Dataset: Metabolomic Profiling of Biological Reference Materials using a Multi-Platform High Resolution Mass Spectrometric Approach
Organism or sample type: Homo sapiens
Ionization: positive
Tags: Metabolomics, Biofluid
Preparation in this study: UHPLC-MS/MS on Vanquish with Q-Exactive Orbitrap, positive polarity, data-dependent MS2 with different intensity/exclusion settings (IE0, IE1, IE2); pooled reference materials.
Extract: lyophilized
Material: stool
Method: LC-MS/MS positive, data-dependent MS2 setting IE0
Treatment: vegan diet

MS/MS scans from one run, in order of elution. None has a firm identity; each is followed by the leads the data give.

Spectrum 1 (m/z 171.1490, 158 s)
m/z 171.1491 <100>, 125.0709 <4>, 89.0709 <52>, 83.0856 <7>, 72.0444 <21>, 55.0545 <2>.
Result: Peaks explained: 89.0709 C3H9N2O+, 83.0856 C6H11+, 72.0444 C3H6NO+, 55.0545 C4H7+. Ion C9H19N2O+, likely [M+H]+ of C9H18N2O; structure open.
Possible structures for C9H18N2O [M+H]+ (probability): 3-Cyclohexyl-1,1-dimethylurea, CN(C)C(=O)NC1CCCCC1 (28%) | other (72%)

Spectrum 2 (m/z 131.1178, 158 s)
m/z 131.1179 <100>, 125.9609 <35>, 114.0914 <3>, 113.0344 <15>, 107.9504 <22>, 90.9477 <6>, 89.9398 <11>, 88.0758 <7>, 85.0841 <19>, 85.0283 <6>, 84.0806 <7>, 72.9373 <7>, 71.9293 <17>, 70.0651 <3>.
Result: The ion is C6H15N2O+. Much of the strong signal is not assigned to this ion.

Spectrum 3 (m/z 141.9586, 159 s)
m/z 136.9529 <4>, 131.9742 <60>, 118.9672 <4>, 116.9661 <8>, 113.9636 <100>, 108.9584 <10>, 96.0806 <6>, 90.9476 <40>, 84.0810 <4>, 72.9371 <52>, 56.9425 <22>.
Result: Likely inorganic or metal-containing ion.

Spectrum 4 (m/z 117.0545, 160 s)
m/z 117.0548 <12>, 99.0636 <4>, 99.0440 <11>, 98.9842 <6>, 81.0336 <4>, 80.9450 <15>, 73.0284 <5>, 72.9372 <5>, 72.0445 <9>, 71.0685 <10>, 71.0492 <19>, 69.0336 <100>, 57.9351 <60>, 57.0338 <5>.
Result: Precursor loses H2O to 99.0440, CH2O2 to 71.0492. Main product ions: 99.0440 C5H7O2+, 71.0492 C4H7O+, 69.0336 C4H5O+, 57.0338 C3H5O+. Ion C5H9O3+, likely [M+H]+ of C5H8O3; structure open.

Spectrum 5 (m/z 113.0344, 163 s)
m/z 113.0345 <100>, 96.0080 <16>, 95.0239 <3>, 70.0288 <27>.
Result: Precursor loses NH3 to 96.0080, HNCO to 70.0288. Fragment formulas: 96.0080 C4H2NO2+, 95.0239 C4H3N2O+, 70.0288 C3H4NO+. [M+H]+ of C4H4N2O2, probably Uracil, O=c1cc[nH]c(=O)[nH]1. Likely class: Diazines.
Possible structures for C4H4N2O2 [M+H]+ (probability): Uracil, O=c1cc[nH]c(=O)[nH]1 (80%) | other (20%)

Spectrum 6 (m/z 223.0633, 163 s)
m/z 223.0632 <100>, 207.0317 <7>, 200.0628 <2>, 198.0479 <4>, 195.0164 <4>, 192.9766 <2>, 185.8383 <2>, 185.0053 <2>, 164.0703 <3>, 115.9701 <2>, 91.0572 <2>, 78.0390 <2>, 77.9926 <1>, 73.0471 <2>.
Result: Likely siloxane background ion. This scan alone may not settle the call.

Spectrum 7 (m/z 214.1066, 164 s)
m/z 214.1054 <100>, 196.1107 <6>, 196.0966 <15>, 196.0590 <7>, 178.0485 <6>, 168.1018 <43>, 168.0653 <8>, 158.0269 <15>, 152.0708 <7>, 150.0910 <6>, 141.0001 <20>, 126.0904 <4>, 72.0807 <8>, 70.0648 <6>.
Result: Precursor loses H2O to 196.0966, CH2O2 to 168.1018, C2H6O to 168.0653, CH2O2 + H2O to 150.0910. Low-mass fragments fit 168.0653 C8H10NO3+, 152.0708 C8H10NO2+, 150.0910 C9H12NO+, 72.0807 C4H10N+, 70.0648 C4H8N+.

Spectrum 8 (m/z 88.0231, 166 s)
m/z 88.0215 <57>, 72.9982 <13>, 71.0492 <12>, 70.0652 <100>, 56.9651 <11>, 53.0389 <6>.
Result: Unassigned.

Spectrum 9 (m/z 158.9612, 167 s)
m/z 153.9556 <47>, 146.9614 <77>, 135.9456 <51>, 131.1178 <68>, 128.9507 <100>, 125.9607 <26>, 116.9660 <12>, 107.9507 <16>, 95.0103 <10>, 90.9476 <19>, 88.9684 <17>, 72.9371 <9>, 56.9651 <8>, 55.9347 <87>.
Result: Likely inorganic or metal-containing ion.

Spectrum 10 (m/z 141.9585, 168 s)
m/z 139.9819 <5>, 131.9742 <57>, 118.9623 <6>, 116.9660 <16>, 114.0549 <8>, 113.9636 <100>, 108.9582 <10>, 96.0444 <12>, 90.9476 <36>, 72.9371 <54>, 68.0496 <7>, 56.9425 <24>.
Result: Likely inorganic or metal-containing ion.

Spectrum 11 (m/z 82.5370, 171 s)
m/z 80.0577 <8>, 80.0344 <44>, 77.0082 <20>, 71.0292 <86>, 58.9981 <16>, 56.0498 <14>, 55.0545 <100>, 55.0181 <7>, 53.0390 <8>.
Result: No annotation.

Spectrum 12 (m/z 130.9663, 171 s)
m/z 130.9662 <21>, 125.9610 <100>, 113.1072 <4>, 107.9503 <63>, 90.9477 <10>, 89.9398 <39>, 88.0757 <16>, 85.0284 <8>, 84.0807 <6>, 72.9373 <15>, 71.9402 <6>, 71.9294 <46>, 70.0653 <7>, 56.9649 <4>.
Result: Likely inorganic or metal-containing ion.

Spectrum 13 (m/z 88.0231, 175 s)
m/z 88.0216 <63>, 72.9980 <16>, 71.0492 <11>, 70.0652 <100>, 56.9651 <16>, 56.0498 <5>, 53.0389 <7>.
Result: Low-mass fragments fit 56.0498 C3H6N+.

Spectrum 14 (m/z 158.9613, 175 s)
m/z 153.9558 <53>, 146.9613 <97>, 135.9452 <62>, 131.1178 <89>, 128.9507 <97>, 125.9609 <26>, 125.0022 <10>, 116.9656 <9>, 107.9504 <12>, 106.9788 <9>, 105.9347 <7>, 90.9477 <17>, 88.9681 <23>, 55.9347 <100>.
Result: Likely inorganic or metal-containing ion.

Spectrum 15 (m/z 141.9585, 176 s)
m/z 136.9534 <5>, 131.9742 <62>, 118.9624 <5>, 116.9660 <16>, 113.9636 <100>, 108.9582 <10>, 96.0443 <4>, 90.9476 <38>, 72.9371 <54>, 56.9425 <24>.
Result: Likely inorganic or metal-containing ion.

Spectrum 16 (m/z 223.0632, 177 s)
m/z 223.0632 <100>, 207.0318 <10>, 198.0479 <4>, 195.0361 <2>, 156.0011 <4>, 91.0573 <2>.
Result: Likely siloxane background ion. This scan alone may not settle the call.

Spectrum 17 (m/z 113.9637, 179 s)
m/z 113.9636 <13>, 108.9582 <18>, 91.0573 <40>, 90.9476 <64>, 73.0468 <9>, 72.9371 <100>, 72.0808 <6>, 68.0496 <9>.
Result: Likely iron adduct ion: FeC2H4NO+.

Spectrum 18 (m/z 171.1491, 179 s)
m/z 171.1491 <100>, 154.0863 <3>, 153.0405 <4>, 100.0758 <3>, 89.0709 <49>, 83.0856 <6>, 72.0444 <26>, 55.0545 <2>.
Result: Fragments: 100.0758 C5H10NO+, 89.0709 C3H9N2O+, 83.0856 C6H11+, 72.0444 C3H6NO+, 55.0545 C4H7+. Ion C9H19N2O+, likely [M+H]+ of C9H18N2O; structure open.
Possible structures for C9H18N2O [M+H]+ (probability): 3-Cyclohexyl-1,1-dimethylurea, CN(C)C(=O)NC1CCCCC1 (27%) | other (73%)

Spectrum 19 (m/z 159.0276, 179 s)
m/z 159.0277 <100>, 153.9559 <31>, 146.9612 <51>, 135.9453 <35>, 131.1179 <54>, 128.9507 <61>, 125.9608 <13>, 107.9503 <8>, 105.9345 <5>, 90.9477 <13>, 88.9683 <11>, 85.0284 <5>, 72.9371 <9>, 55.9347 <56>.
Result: Likely inorganic or metal-containing ion.

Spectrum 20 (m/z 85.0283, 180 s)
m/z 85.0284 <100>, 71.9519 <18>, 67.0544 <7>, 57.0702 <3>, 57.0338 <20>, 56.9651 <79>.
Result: Precursor loses CO to 57.0338. Ion C4H5O2+, likely [M+H]+ of C4H4O2; structure open.

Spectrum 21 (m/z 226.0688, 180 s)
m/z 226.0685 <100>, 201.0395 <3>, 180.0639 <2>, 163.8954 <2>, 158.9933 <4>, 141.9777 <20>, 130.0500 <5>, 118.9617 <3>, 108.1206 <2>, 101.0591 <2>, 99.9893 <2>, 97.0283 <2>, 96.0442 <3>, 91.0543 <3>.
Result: The ion is C8H13NNaO5+. Another ion of the same compound would help confirm this.

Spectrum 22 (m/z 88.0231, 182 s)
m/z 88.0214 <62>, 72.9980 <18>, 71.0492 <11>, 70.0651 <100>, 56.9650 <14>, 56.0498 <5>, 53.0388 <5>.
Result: Not annotated.

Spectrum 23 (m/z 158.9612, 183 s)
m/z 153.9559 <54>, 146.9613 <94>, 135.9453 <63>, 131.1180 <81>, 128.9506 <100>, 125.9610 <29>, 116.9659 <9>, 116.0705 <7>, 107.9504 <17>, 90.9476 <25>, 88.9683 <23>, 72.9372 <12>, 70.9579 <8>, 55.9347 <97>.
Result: Likely inorganic or metal-containing ion.

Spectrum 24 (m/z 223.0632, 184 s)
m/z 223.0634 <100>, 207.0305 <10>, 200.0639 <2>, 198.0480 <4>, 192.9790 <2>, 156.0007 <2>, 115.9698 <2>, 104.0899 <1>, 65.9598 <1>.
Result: Likely siloxane background ion.

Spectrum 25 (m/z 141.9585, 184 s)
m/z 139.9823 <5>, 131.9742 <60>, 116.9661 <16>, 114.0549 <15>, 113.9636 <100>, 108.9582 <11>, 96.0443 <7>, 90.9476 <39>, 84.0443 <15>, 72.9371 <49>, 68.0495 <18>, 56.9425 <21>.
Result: Likely inorganic or metal-containing ion.

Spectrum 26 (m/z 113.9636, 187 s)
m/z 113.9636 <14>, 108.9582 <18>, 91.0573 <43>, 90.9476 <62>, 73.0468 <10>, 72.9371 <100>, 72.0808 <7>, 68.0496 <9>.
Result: Likely iron adduct ion: FeC2H4NO+.

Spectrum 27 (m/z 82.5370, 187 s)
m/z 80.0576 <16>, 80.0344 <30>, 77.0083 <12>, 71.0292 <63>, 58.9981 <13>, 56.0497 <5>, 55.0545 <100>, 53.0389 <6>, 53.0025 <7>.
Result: No annotation.

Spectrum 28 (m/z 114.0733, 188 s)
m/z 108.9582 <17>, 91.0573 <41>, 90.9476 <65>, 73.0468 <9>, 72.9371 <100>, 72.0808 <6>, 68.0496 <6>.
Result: Unknown.

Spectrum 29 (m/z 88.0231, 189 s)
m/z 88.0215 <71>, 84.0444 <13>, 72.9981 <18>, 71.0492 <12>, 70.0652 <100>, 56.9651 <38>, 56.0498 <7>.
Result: Low-mass fragments fit 56.0498 C3H6N+.
